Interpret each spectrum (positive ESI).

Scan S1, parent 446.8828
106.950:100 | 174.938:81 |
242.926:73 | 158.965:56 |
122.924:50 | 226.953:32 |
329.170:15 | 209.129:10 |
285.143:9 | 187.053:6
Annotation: Likely inorganic or metal-containing ion. RT 1.2 min.

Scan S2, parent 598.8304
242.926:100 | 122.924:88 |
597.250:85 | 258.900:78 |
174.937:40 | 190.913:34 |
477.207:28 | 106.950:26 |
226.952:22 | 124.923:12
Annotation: Likely inorganic or metal-containing ion. RT 1.3 min.

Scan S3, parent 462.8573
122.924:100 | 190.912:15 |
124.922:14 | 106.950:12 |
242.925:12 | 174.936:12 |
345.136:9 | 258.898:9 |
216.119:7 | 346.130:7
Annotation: Likely inorganic or metal-containing ion. RT 1.3 min.

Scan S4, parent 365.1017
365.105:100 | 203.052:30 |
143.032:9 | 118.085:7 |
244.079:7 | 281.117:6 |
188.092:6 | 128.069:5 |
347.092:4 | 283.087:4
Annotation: Candidate ion formulas, none certain: C13H21N2O8S+, score 0.41. Losses from the precursor: H2O to 347.092. Fragments with one fitting formula: 118.085 C5H12NO2+. RT 1.6 min.

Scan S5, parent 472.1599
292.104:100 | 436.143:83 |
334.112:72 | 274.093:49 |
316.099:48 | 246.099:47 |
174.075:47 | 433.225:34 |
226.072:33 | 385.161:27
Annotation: Candidate ion formulas, none certain: C24H26NO9+, score 0.26. RT 1.9 min.

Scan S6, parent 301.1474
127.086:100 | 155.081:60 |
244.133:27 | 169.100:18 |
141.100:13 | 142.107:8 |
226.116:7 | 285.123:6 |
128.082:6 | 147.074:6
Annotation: Ion formula probably C12H21N4O5+. A better scan would help confirm this. RT 2.2 min.

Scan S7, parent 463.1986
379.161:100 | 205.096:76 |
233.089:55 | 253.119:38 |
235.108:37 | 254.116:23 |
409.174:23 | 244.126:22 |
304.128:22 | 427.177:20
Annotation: Losses from the precursor: 2 H2O to 427.177. RT 2.5 min.

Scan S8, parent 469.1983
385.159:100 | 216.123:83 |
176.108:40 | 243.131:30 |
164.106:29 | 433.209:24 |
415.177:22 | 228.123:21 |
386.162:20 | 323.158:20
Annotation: Candidate ion formulas, none certain: C22H33N2O7S+, score 0.11. RT 2.6 min.

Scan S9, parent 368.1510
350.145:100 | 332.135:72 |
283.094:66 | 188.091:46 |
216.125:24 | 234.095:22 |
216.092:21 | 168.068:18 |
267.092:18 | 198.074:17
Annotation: [M+H]+ of C18H25NO5S, probably Estriol sulfamate, CC12CCC3c4ccc(OS(N)(=O)=O)cc4CCC3C1CC(O)C2O. RT 2.6 min.

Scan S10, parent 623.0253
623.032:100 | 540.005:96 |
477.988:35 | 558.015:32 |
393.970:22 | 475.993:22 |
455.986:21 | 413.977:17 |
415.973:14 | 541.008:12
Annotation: Likely inorganic or metal-containing ion. RT 2.7 min.

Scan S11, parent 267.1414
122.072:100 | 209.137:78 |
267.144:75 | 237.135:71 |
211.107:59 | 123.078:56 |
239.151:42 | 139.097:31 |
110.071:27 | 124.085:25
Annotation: Candidate ion formulas, none certain: C11H23O7+, score 0.08. RT 3.1 min.

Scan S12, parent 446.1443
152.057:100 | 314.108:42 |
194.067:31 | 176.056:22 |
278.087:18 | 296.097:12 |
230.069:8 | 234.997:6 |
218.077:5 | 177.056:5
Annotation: Not annotated. RT 3.3 min.

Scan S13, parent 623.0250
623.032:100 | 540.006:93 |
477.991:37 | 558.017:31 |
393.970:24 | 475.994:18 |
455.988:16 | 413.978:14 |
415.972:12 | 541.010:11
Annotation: Likely inorganic or metal-containing ion. RT 3.8 min.

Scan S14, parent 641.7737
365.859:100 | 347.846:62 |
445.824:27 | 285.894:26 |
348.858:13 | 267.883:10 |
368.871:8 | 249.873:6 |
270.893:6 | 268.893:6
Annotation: Likely inorganic or metal-containing ion. RT 4.2 min.

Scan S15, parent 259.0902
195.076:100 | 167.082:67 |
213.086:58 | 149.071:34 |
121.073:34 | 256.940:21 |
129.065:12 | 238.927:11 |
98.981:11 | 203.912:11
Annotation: Ion C10H15N2O6+, likely [M+H]+ of C10H14N2O6; structure open. RT 4.2 min.

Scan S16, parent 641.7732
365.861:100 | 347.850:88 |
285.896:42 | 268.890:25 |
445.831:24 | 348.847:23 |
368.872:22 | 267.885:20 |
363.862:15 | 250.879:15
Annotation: Likely inorganic or metal-containing ion. RT 4.8 min.

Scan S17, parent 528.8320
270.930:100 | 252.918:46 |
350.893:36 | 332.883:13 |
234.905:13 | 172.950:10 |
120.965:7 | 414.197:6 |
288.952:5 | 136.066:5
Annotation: Likely inorganic or metal-containing ion. RT 4.9 min.

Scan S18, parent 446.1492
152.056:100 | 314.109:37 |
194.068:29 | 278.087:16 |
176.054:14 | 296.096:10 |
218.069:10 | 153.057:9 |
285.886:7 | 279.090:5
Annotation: Candidate ion formulas, none certain: C21H25N3O6P+, score 0.12. Losses from the precursor: C5H8O4 to 314.109. RT 5.1 min.

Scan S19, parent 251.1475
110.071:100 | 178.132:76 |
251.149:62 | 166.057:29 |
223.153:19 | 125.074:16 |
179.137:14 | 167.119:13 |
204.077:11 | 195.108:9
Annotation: Ion formula probably C12H19N4O2+. A better scan would help confirm this. RT 5.3 min.

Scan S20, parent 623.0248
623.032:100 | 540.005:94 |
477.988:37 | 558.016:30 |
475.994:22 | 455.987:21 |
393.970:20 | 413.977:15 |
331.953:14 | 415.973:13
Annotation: Likely inorganic or metal-containing ion. RT 5.9 min.

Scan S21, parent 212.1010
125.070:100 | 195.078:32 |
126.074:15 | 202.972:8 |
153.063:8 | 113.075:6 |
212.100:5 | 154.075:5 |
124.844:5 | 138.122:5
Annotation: Ion C9H14N3O3+, likely [M+H]+ of C9H13N3O3; structure open. A better scan would help confirm this. RT 5.9 min.

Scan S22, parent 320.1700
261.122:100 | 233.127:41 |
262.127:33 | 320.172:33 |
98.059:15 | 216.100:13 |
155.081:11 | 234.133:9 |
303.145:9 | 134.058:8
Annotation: [M+H]+ of C15H21N5O3; a weak lead is N=C(N)NCCCC1NC(=O)C(Cc2ccc(O)cc2)NC1=O or something close to it. RT 6.3 min.
Structure candidates for C15H21N5O3 [M+H]+, most likely first: N=C(N)NCCCC1NC(=O)C(Cc2ccc(O)cc2)NC1=O 64%; other 36%

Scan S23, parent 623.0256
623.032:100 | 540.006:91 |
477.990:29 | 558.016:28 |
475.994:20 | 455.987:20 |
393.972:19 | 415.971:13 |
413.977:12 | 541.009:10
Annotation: Likely inorganic or metal-containing ion. RT 6.4 min.

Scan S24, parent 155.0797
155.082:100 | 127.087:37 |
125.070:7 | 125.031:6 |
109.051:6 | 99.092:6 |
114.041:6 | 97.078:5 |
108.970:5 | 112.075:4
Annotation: Likely Cyclo-prolylglycine, O=C1NCC(=O)N2CCCC12 or a close isomer (C7H10N2O2, [M+H]+). Class: Carboxylic acids and derivatives. RT 6.5 min.
Structure candidates for C7H10N2O2 [M+H]+, most likely first: Cyclo-prolylglycine, O=C1NCC(=O)N2CCCC12 83%; 1-prop-2-enylpiperazine-2,5-dione, C=CCN1CC(=O)NCC1=O 4%; other 13%

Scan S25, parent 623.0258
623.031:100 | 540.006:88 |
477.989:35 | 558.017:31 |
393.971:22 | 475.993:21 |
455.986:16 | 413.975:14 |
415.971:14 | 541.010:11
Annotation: Likely inorganic or metal-containing ion. RT 7.4 min.

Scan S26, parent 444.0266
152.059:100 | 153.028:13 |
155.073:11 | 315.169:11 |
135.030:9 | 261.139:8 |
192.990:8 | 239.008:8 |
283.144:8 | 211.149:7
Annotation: [M+H]+ of C10H15N5O11P2, probably Guanosine diphosphate, Nc1nc(=O)c2ncn(C3OC(COP(=O)(O)OP(=O)(O)O)C(O)C3O)c2[nH]1. A better scan would help confirm this. RT 8.1 min.
Structure candidates for C10H15N5O11P2 [M+H]+, most likely first: Guanosine diphosphate, Nc1nc(=O)c2ncn(C3OC(COP(=O)(O)OP(=O)(O)O)C(O)C3O)c2[nH]1 71%; Nc1nc2c(ncn2C2OC(COP(=O)(O)O)C(OP(=O)(O)O)C2O)c(=O)[nH]1 3%; other 26%

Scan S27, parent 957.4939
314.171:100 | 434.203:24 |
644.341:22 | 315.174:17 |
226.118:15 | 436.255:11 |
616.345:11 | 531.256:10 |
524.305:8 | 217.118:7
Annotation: Ion C45H69N10O13+, likely [M+H]+ of C45H68N10O13; structure open. RT 9.0 min.

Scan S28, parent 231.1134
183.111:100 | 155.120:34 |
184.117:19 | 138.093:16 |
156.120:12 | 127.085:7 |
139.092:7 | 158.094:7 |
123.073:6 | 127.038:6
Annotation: [M+H]+ of C10H18N2O2S; a weak lead is 3-(2-methylsulfanylethyl)-6-propan-2-ylpiperazine-2,5-dione, CSCCC1NC(=O)C(C(C)C)NC1=O or something close to it. A better scan would help confirm this. RT 9.2 min.
Structure candidates for C10H18N2O2S [M+H]+, most likely first: 3-(2-methylsulfanylethyl)-6-propan-2-ylpiperazine-2,5-dione, CSCCC1NC(=O)C(C(C)C)NC1=O 64%; other 36%

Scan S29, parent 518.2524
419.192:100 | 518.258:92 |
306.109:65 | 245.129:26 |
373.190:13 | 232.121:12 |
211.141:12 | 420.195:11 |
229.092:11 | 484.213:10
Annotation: Ion formula probably C23H37N5NaO7+. A better scan would help confirm this. RT 9.2 min.

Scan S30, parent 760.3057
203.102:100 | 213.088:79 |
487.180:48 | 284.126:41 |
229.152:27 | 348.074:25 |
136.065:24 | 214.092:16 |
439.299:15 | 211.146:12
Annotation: Ion C34H46N7O13+, likely [M+H]+ of C34H45N7O13; structure open. A better scan would help confirm this. RT 9.2 min.
Structure candidates for C34H45N7O13 [M+H]+, most likely first: CC(NC(=O)C(CC(=O)O)NC(=O)C1CCCN1C(=O)C(Cc1ccc(O)cc1)NC(=O)C1CCC(=O)N1)C(=O)N1CCCC1C(=O)NC(CO)C(=O)O (in silico) 13%; other 87%

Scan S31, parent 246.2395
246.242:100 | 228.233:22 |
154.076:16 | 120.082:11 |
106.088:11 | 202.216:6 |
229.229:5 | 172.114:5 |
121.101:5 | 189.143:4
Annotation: No annotation. RT 9.3 min.

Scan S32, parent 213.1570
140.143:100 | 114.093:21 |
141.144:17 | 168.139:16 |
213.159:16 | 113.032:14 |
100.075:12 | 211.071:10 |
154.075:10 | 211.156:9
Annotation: Fragments with one fitting formula: 140.143 C9H18N+. RT 9.5 min.

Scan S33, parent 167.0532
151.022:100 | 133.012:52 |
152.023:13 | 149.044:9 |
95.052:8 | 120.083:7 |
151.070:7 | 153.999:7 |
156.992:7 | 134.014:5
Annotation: Ion formula probably C5H11O6+. A better scan would help confirm this. RT 9.5 min.

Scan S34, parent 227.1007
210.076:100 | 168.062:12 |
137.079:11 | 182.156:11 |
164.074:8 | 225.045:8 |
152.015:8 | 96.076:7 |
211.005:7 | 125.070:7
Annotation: Candidate ion formulas, none certain: C10H15N2O4+, score 0.50. RT 9.6 min.

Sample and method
Species named by the depositors: Colostethus panamansis
Mass spectrometer: maXis
This injection: medium: R2A broth; setting: ventral skin; extract: ethyl acetate
Project: 3D molecular cartography of the Panamanian rocket frog Colostethus panamansis (Dendrobatidae)
Tags: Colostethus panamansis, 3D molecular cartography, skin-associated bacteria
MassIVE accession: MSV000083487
